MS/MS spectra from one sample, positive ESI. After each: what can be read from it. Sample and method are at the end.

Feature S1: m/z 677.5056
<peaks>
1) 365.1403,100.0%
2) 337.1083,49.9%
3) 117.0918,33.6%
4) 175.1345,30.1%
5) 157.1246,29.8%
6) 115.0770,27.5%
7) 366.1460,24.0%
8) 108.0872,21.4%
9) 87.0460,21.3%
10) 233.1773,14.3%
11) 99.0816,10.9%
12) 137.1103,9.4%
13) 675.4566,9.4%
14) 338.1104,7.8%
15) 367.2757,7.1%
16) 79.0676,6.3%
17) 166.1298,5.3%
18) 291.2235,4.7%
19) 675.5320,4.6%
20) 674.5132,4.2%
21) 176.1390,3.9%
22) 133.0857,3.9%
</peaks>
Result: Best ion formula, uncertain: C37H70N2NaO7+. A better scan would help confirm this. It comes off at 541 s.

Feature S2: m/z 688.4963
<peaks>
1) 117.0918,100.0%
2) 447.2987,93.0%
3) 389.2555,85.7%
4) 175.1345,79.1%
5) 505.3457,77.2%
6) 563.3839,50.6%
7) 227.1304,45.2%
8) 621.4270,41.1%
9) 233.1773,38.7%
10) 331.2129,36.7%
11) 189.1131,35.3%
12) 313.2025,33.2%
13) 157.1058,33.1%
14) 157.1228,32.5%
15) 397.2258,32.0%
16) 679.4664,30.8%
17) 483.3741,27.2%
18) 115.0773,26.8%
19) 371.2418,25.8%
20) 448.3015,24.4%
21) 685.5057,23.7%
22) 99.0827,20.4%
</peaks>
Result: Best ion formula, uncertain: C37H70NO10+. It comes off at 543 s.
Peak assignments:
- 99.0827: C6H11O+
- 115.0773: C6H11O2+
- 117.0918: C6H13O2+
- 157.1228: C9H17O2+
- 175.1345: C9H19O3+
- 189.1131: C9H17O4+
- 227.1304: C12H19O4+
- 233.1773: C12H25O4+
- 313.2025: C17H29O5+
- 331.2129: C17H31O6+
- 389.2555: C20H37O7+
- 447.2987: C23H43O8+
- 483.3741: C28H51O6+
- 505.3457: C26H49O9+
- 563.3839: C29H55O10+

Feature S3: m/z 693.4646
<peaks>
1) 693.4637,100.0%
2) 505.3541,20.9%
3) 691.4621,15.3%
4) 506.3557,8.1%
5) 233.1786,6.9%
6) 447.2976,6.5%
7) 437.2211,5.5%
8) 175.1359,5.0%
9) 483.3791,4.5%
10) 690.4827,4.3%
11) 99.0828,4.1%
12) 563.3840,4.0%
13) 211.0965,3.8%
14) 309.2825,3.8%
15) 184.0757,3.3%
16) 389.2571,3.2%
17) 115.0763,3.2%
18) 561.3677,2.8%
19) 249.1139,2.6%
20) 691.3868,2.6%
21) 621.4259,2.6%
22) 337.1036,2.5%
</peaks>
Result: Best ion formula, uncertain: C37H66NaO10+. It comes off at 544 s.
Peak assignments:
- 99.0828: C6H11O+
- 115.0763: C6H11O2+
- 175.1359: C9H19O3+
- 233.1786: C12H25O4+
- 309.2825: C20H37O2+
- 437.2211: C21H34NaO8+
- 483.3791: C30H52NaO3+
- 693.4637: precursor

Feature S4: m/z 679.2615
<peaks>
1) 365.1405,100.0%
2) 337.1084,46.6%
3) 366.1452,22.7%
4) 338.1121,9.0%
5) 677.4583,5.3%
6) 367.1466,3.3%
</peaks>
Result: Ranked ion formulas (unconfirmed): C33H43O15+ (89% of fragment height). It comes off at 546 s.

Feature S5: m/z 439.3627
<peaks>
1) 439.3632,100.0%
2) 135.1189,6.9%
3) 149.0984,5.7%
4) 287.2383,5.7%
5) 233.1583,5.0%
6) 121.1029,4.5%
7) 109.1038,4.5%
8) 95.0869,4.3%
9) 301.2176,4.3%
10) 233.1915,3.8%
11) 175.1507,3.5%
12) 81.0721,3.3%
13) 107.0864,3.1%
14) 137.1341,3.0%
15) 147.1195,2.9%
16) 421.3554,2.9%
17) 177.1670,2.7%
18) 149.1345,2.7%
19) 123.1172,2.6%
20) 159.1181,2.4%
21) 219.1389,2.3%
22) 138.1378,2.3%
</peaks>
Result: Likely formula C30H46O2 ([M+H]+, ion C30H47O2+). Class: Prenol lipids. A better scan would help confirm this. It comes off at 547 s.
Chance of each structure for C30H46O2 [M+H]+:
- CC1(CO)CCC2(C)CCC3(C)C(=CC(=O)C4C5(C)CC=CC(C)(C)C5CCC43C)C2C1, p=6%
- CC1CCC2(C)CCC3(C)C(=CC(=O)C4C5(C)CCC(=O)C(C)(C)C5CCC43C)C2C1C, p=5%
- Olean-12-ene-3,11-dione, CC1(C)CCC2(C)CCC3(C)C(=CC(=O)C4C5(C)CCC(=O)C(C)(C)C5CCC43C)C2C1, p=5%
- other, p=84%
Peak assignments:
- 81.0721: C6H9+
- 95.0869: C7H11+
- 107.0864: C8H11+
- 109.1038: C8H13+
- 121.1029: C9H13+
- 123.1172: C9H15+
- 135.1189: C10H15+
- 137.1341: C10H17+
- 147.1195: C11H15+
- 149.0984: C10H13O+
- 149.1345: C11H17+
- 159.1181: C12H15+
- 175.1507: C13H19+
- 177.1670: C13H21+
- 219.1389: C14H19O2+
- 233.1915: C16H25O+
- 287.2383: C20H31O+
- 301.2176: C20H29O2+
- 439.3632: precursor

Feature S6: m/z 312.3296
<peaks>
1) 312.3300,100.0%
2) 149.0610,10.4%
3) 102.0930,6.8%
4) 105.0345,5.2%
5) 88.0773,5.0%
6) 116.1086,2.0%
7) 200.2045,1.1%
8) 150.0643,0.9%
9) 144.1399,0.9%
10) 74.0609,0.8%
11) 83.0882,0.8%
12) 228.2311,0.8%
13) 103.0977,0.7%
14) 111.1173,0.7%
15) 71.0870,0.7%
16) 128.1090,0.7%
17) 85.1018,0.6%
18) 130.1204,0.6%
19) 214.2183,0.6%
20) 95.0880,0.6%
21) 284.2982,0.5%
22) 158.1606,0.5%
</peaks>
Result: Likely formula C20H41NO ([M+H]+, ion C20H42NO+). It comes off at 549 s.

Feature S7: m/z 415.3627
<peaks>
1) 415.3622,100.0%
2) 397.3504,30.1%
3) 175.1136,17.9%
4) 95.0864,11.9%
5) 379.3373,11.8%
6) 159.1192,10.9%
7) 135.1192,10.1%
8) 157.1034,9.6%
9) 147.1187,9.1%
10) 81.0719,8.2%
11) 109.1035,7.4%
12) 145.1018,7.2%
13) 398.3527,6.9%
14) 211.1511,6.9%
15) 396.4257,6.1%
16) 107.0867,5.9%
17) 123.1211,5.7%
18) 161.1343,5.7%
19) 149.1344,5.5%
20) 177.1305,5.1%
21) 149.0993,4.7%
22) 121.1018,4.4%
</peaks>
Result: Likely formula C28H46O2 ([M+H]+, ion C28H47O2+). A better scan would help confirm this. It comes off at 550 s.
Chance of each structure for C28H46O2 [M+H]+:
- CC(C)C(C)CCC(C)C1CCC2C3C(C=O)=C4CC(O)CCC4(C)C3CCC12C, p=21%
- C=C1C(=CC=C2CCCC3(C)C2CCC3C(C)CCC(C)C(C)C)CC(O)CC1O, p=20%
- CCC(CCCC1CCC2C3C(=O)C=C4CC(O)CCC4(C)C3CCC12C)C(C)C, p=5%
- CC(CCCC(C)(C)C)C1CCC2C3C(=O)C=C4CC(O)CCC4(C)C3CCC12C, p=4%
- 7-Ketocampesterol, CC(C)C(C)CCC(C)C1CCC2C3C(=O)C=C4CC(O)CCC4(C)C3CCC12C, p=3%
- other, p=47%
Peak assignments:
- 81.0719: C6H9+
- 95.0864: C7H11+
- 107.0867: C8H11+
- 109.1035: C8H13+
- 121.1018: C9H13+
- 135.1192: C10H15+
- 145.1018: C11H13+
- 147.1187: C11H15+
- 149.1344: C11H17+
- 157.1034: C12H13+
- 159.1192: C12H15+
- 161.1343: C12H17+
- 175.1136: C12H15O+
- 177.1305: C12H17O+
- 211.1511: C16H19+
- 379.3373: C28H43+ (loss of 2 H2O)
- 397.3504: C28H45O+ (loss of H2O)
- 415.3622: precursor

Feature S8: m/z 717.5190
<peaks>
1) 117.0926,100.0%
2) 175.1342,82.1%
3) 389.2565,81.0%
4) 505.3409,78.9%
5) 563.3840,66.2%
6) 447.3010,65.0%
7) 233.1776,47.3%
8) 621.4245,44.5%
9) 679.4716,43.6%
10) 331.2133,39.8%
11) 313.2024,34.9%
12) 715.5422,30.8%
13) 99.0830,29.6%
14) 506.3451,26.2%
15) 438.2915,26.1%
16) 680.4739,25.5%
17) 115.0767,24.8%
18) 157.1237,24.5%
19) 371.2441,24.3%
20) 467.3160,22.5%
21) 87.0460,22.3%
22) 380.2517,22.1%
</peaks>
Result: Small ions: 99.0830 C6H11O+, 87.0460 C4H7O2+. It comes off at 552 s.

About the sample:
Organism or sample type: Homo sapiens
Mass spectrometer: maXis
Preparation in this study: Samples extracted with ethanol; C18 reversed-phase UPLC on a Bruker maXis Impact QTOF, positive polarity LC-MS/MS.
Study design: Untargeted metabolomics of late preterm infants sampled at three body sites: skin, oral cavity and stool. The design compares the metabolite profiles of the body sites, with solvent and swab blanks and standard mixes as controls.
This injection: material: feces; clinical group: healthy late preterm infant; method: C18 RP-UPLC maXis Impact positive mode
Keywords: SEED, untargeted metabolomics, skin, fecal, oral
